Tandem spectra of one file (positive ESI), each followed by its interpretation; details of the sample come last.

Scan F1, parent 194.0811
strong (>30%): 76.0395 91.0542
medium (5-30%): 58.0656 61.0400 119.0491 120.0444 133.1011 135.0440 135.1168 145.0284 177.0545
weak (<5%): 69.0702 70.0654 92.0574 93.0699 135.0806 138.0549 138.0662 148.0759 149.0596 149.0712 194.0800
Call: [M+H]+ of C10H11NO3, probably Phenylacetylglycine, O=C(O)CNC(=O)Cc1ccccc1. Likely class: Carboxylic acids and derivatives. Estimated probability 0.85. RT 1.9 min.
Fragment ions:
- 58.0656 C3H8N+
- 69.0702 C5H9+
- 76.0395 C2H6NO2+
- 91.0542 C7H7+ benzyl/tropylium
- 93.0699 C7H9+ (piece *Cc1ccccc1)
- 119.0491 C8H7O+ (piece *C(=O)Cc1ccccc1)
- 120.0444 C7H6NO+ (C3H6O2 lost)
- 135.0440 C8H7O2+ (C2H5NO lost)
- 138.0549 C7H8NO2+ (C3H4O lost)
- 145.0284 C9H5O2+ (CH7NO lost)
- 177.0545 C10H9O3+ (NH3 lost)
- 194.0800 C10H12NO3+ precursor
Candidates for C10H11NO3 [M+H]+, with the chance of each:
- Phenylacetylglycine, O=C(O)CNC(=O)Cc1ccccc1 (85%)
- something else (15%)

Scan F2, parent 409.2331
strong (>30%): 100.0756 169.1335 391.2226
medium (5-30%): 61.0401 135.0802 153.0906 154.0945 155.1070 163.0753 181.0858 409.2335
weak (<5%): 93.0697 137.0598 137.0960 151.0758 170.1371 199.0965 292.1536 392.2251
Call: Losses from the precursor: H2O to 391.2226. Tentative formulas, best first: C21H33N2O6+ (score 0.85, explains 89%). The first would be C21H32N2O6 as [M+H]+. If C21H33N2O6+: peaks explained: 391.2226 C21H31N2O5+, 199.0965 C10H15O4+, 181.0858 C10H13O3+, 169.1335 C9H17N2O+, 163.0753 C10H11O2+, 155.1070 C9H15O2+, 153.0906 C9H13O2+, 135.0802 C9H11O+, 100.0756 C5H10NO+. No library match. RT 1.9 min.

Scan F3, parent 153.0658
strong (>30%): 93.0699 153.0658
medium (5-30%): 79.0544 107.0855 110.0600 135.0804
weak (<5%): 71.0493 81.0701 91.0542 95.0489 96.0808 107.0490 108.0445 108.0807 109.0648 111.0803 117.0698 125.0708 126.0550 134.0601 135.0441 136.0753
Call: The ion is C7H9N2O2+. RT 1.9 min.

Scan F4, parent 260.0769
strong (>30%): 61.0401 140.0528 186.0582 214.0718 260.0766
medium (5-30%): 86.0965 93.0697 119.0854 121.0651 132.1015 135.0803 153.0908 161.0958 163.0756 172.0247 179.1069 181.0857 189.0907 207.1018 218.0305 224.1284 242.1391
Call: Losses from the precursor: C3H6 to 218.0305, CH2O2 to 214.0718. By mass alone: 172.0247 C6H6NO5+, 86.0965 C5H12N+. Commonly read as 86.0965 (leucine or isoleucine immonium), though other structures fit. Formula: undetermined. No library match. RT 1.9 min.

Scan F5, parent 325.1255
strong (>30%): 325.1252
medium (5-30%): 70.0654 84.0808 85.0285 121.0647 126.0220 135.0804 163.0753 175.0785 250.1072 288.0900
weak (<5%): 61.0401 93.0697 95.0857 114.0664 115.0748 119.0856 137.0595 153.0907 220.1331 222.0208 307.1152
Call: Losses from the precursor: H2O to 307.1152. By mass alone: 119.0856 C9H11+, 95.0857 C7H11+, 93.0697 C7H9+, 85.0285 C4H5O2+, 84.0808 C5H10N+, 70.0654 C4H8N+. Commonly read as 84.0808 (lysine or pipecolate immonium), 70.0654 (proline immonium), though other structures fit. Formula: undetermined. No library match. RT 1.9 min.

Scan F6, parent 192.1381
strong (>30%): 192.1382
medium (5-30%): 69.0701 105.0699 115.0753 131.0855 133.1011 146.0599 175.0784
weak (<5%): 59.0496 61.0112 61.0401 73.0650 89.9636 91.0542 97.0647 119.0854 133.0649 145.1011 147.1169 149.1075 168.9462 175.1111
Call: Likely formula C12H17NO ([M+H]+, ion C12H18NO+). Estimated probability 0.78. RT 2.0 min.
Fragment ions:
- 59.0496 C3H7O+
- 69.0701 C5H9+
- 73.0650 C4H9O+
- 91.0542 C7H7+
- 97.0647 C6H9O+ (C6H9N lost)
- 105.0699 C8H9+ (C4H9NO lost)
- 119.0854 C9H11+ (C3H7NO lost)
- 131.0855 C10H11+ (C2H7NO lost)
- 133.0649 C9H9O+ (C3H9N lost)
- 133.1011 C10H13+ (C2H5NO lost)
- 145.1011 C11H13+ (CH5NO lost)
- 147.1169 C11H15+ (CH3NO lost)
- 175.1111 C12H15O+ (NH3 lost)
- 192.1382 C12H18NO+ precursor

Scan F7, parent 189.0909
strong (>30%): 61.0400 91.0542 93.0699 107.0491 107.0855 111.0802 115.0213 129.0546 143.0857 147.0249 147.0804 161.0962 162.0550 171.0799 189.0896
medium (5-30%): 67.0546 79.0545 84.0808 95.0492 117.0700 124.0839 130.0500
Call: Losses from the precursor: H2O to 171.0799, CO to 161.0962, C2H2O to 147.0804, CH2O2 to 143.0857. By mass alone: 143.0857 C11H11+, 117.0700 C9H9+, 107.0855 C8H11+, 95.0492 C6H7O+, 93.0699 C7H9+, 91.0542 C7H7+, 84.0808 C5H10N+, 79.0545 C6H7+, 67.0546 C5H7+. Commonly read as 91.0542 (benzyl or tropylium), 84.0808 (lysine or pipecolate immonium), though other structures fit. Formula: undetermined. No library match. RT 2.0 min.

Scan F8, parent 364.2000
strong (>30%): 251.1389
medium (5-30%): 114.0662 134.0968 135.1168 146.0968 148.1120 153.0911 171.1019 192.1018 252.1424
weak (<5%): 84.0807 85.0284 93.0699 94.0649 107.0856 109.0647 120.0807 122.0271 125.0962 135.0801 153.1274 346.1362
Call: By mass alone: 171.1019 C9H15O3+, 148.1120 C10H14N+, 146.0968 C10H12N+, 135.1168 C10H15+, 134.0968 C9H12N+, 114.0662 C4H8N3O+. Formula: undetermined. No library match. RT 2.0 min.

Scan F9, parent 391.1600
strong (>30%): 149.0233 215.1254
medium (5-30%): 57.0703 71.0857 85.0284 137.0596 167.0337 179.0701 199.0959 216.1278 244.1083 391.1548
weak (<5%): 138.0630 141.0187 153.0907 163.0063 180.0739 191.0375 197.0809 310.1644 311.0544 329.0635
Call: By mass alone: 85.0284 C4H5O2+, 71.0857 C5H11+, 57.0703 C4H9+. Tentative formulas, best first: C18H23N4O6+ (score 0.10, explains 91%). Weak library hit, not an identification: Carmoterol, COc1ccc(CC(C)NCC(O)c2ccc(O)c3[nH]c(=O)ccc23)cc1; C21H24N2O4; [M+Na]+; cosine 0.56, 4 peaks. RT 2.0 min.

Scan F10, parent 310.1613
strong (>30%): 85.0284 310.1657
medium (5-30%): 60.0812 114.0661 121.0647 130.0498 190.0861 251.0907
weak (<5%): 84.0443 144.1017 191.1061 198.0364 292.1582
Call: By mass alone: 130.0498 C5H8NO3+, 114.0661 C4H8N3O+, 85.0284 C4H5O2+, 60.0812 C3H10N+. Commonly read as 85.0284 (the acylcarnitine marker), though other structures fit. Formula: undetermined. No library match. RT 2.0 min.

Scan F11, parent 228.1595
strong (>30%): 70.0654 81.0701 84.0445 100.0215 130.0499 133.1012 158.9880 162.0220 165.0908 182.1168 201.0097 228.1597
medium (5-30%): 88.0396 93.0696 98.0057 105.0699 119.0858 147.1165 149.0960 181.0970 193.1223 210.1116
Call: Best ion formula, uncertain: C12H22NO3+. Estimated probability 0.86. RT 2.1 min.
Fragment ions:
- 81.0701 C6H9+
- 93.0696 C7H9+
- 105.0699 C8H9+
- 119.0858 C9H11+
- 133.1012 C10H13+ (C2H9NO3 lost)
- 147.1165 C11H15+ (CH7NO3 lost)
- 149.0960 C10H13O+ (C2H9NO2 lost)
- 165.0908 C10H13O2+ (C2H9NO lost)
- 182.1168 C10H16NO2+ (C2H6O lost)
- 193.1223 C12H17O2+ (H2O + NH3 lost)
- 228.1597 C12H22NO3+ precursor

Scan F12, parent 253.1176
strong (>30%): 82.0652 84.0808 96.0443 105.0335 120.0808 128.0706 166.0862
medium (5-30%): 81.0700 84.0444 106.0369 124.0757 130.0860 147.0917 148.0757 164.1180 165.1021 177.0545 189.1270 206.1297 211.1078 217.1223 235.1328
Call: Likely formula C12H16N2O4 ([M+H]+, ion C12H17N2O4+). Likely class: Carboxylic acids and derivatives. Estimated probability 0.84. RT 2.1 min.
Fragment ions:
- 81.0700 C6H9+
- 82.0652 C5H8N+
- 84.0444 C4H6NO+
- 84.0808 C5H10N+
- 96.0443 C5H6NO+
- 105.0335 C7H5O+
- 120.0808 C8H10N+
- 124.0757 C7H10NO+
- 128.0706 C6H10NO2+
- 130.0860 C6H12NO2+
- 147.0917 C9H11N2+
- 148.0757 C9H10NO+
- 165.1021 C9H13N2O+ (C3H4O3 lost)
- 166.0862 C9H12NO2+ (C3H5NO2 lost)
- 177.0545 C10H9O3+ (C2H8N2O lost)
- 211.1078 C10H15N2O3+ (C2H2O lost)

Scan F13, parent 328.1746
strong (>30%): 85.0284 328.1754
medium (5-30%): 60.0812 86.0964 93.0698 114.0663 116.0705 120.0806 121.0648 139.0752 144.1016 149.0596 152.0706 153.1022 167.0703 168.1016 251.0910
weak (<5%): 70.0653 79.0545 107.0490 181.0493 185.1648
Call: Likely formula C16H25NO6 ([M+H]+, ion C16H26NO6+). Likely class: Fatty Acyls. Estimated probability 0.96. RT 2.1 min.
Fragment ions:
- 60.0812 C3H10N+
- 79.0545 C6H7+
- 85.0284 C4H5O2+
- 86.0964 C5H12N+
- 93.0698 C7H9+
- 107.0490 C7H7O+
- 116.0705 C5H10NO2+
- 120.0806 C8H10N+
- 121.0648 C8H9O+
- 139.0752 C8H11O2+
- 144.1016 C7H14NO2+
- 149.0596 C9H9O2+
- 152.0706 C8H10NO2+
- 167.0703 C9H11O3+
- 168.1016 C9H14NO2+
- 251.0910 C13H15O5+ (C3H11NO lost)
- 328.1754 C16H26NO6+ precursor

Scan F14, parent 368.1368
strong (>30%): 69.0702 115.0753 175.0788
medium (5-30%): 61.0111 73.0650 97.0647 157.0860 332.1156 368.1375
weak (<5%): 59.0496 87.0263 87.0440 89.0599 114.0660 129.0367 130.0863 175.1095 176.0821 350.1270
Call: Tentative formulas, best first: C14H26NO8S+ (score 0.51, explains 91%). The first would be C14H25NO8S as [M+H]+. If C14H26NO8S+: fragments: 350.1270 C14H24NO7S+, 332.1156 C14H22NO6S+, 175.0788 C8H15O2S+, 157.0860 C8H13O3+, 115.0753 C6H11O2+, 97.0647 C6H9O+, 73.0650 C4H9O+, 69.0702 C5H9+, 61.0111 C2H5S+, 59.0496 C3H7O+. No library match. RT 2.1 min.

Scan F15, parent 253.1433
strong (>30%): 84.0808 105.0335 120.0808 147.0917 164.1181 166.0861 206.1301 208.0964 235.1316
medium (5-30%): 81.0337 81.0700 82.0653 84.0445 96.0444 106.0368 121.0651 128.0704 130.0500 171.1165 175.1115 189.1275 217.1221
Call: Losses from the precursor: 2 H2O to 217.1221, CH2O2 + H2O to 189.1275. By mass alone: 164.1181 C9H14N3+, 147.0917 C9H11N2+, 121.0651 C8H9O+, 120.0808 C8H10N+, 84.0808 C5H10N+, 82.0653 C5H8N+, 81.0700 C6H9+, 81.0337 C5H5O+. Commonly read as 120.0808 (phenylalanine immonium), 84.0808 (lysine or pipecolate immonium), though other structures fit. Formula: undetermined. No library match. RT 2.1 min.

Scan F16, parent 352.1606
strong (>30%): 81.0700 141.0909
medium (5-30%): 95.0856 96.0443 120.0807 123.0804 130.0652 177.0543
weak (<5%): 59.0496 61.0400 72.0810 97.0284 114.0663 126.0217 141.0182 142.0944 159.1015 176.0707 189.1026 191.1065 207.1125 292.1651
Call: Best ion formula, uncertain: C14H26NO9+. Another ion of the same compound would help confirm this. Estimated probability 0.51. RT 2.1 min.
Fragment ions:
- 59.0496 C3H7O+
- 81.0700 C6H9+
- 95.0856 C7H11+
- 96.0443 C5H6NO+
- 120.0807 C8H10N+
- 123.0804 C8H11O+
- 130.0652 C9H8N+
- 141.0909 C8H13O2+
- 177.0543 C10H9O3+

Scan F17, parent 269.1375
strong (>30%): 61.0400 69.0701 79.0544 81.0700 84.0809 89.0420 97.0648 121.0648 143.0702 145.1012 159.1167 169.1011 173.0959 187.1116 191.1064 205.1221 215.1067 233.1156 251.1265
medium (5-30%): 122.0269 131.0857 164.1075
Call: Losses from the precursor: H2O to 251.1265, 2 H2O to 233.1156, 3 H2O to 215.1067, CH2O2 + H2O to 205.1221. By mass alone: 169.1011 C13H13+, 164.1075 C10H14NO+, 159.1167 C12H15+, 145.1012 C11H13+, 131.0857 C10H11+, 84.0809 C5H10N+, 81.0700 C6H9+, 79.0544 C6H7+, 69.0701 C5H9+. Commonly read as 84.0809 (lysine or pipecolate immonium), though other structures fit. Formula: undetermined. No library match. RT 2.1 min.

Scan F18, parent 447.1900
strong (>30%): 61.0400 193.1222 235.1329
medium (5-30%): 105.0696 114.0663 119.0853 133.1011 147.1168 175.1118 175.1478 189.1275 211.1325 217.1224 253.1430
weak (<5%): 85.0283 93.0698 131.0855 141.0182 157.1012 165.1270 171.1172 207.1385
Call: By mass alone: 147.1168 C11H15+, 133.1011 C10H13+, 119.0853 C9H11+, 105.0696 C8H9+. Tentative formulas, best first: C26H27N2O5+ (score 0.18, explains 96%); C18H31N4O7S+ (score 0.09, explains 100%). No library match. RT 2.2 min.

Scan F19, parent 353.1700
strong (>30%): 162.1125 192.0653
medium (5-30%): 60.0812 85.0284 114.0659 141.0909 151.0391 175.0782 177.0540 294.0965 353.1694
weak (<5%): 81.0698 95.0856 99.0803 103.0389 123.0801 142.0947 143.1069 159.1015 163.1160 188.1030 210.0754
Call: Losses from the precursor: C3H9N to 294.0965. By mass alone: 114.0659 C4H8N3O+, 85.0284 C4H5O2+, 60.0812 C3H10N+. Tentative formulas, best first: C17H25N2O6+ (score 0.46, explains 86%). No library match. RT 2.2 min.

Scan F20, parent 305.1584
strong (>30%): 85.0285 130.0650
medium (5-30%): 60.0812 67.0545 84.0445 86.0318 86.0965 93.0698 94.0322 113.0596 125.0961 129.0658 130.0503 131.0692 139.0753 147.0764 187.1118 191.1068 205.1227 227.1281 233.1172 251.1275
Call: Losses from the precursor: 3 H2O to 251.1275, C6H12O6 to 125.0961. By mass alone: 147.0764 C5H11N2O3+, 130.0503 C5H8NO3+, 129.0658 C5H9N2O2+, 125.0961 C8H13O+, 93.0698 C7H9+, 86.0965 C5H12N+, 85.0285 C4H5O2+, 84.0445 C4H6NO+, 67.0545 C5H7+, 60.0812 C3H10N+. Commonly read as 85.0285 (the acylcarnitine marker), though other structures fit. Formula: undetermined. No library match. RT 2.2 min.

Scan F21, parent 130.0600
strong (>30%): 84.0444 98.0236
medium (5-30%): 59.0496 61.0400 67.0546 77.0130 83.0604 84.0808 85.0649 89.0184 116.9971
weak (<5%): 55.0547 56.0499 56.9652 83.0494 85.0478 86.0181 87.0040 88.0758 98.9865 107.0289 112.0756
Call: By mass alone: 98.0236 C4H4NO2+, 84.0444 C4H6NO+, 83.0604 C4H7N2+, 59.0496 C3H7O+. Commonly read as 84.0444 (glutamate or glutamine fragment), though other structures fit. Formula: undetermined. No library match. RT 2.2 min.

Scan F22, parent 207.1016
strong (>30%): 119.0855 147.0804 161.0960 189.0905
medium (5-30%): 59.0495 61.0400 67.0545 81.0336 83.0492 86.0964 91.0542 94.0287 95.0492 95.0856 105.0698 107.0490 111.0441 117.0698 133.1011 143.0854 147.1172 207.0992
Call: Losses from the precursor: H2O to 189.0905, CH2O2 to 161.0960, C2H4O2 to 147.0804, CH2O2 + H2O to 143.0854. By mass alone: 147.1172 C11H15+, 143.0854 C11H11+, 133.1011 C10H13+, 119.0855 C9H11+, 117.0698 C9H9+, 111.0441 C6H7O2+, 105.0698 C8H9+, 95.0856 C7H11+, 95.0492 C6H7O+, 91.0542 C7H7+, 86.0964 C5H12N+, 83.0492 C5H7O+, 81.0336 C5H5O+, 67.0545 C5H7+, 59.0495 C3H7O+. Commonly read as 91.0542 (benzyl or tropylium), 86.0964 (leucine or isoleucine immonium), though other structures fit. Formula: undetermined. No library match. RT 2.2 min.

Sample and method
Organism or sample type: Homo sapiens
MS platform: Q Exactive
Preparation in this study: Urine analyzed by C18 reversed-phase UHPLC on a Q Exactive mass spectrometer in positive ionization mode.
Clinical group: type 1 diabetes
Method: C18 RP-UHPLC positive mode, Q Exactive
Material: urine
Data set: SEED Grants - - Urine
Tags: GNPS, Urine, SEED Grants, Metabolomics
Repository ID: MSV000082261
